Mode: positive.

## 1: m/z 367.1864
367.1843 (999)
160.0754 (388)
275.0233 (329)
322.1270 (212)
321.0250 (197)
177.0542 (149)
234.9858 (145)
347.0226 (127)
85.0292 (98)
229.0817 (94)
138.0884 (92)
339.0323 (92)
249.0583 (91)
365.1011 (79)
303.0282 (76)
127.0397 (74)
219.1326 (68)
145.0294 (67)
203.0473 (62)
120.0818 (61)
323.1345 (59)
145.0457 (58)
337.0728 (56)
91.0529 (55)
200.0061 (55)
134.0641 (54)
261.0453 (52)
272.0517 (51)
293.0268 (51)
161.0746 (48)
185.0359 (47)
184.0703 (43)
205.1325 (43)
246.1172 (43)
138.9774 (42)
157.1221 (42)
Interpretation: Likely formula C18H26N2O6 ([M+H]+, ion C18H27N2O6+). RT = 0.6 min

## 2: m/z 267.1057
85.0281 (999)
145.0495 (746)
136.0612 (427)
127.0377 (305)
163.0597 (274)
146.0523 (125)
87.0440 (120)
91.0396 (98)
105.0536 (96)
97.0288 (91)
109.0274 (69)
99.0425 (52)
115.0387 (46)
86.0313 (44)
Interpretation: Tentative composition C10H19O8+. RT = 0.6 min.
Peak formulas, by exact mass: 85.0281 C4H5O2+; 87.0440 C4H7O2+; 91.0396 C3H7O3+; 97.0288 C5H5O2+; 105.0536 C4H9O3+; 109.0274 C6H5O2+; 115.0387 C5H7O3+; 145.0495 C6H9O4+; 163.0597 C6H11O5+

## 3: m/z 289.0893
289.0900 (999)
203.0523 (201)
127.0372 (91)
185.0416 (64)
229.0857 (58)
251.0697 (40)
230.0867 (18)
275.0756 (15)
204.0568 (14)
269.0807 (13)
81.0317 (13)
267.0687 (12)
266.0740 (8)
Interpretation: Tentatively CC(C)(OC1OC(CO)C(O)C(O)C1O)C(=O)O or a related isomer (C10H18O8, [M+Na]+). RT = 0.6 min.
Ranked candidates for C10H18O8 [M+Na]+: 50% CC(C)(OC1OC(CO)C(O)C(O)C1O)C(=O)O; 50% something else
Peak formulas, by exact mass: 81.0317 C3H6NaO+; 127.0372 C4H8NaO3+; 185.0416 C6H10NaO5+; 203.0523 C6H12NaO6+ loss of C4H6O2; 289.0900 C10H18NaO8+ precursor

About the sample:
Source: Citrus sinensis
MS platform: maXis 4G
Preparation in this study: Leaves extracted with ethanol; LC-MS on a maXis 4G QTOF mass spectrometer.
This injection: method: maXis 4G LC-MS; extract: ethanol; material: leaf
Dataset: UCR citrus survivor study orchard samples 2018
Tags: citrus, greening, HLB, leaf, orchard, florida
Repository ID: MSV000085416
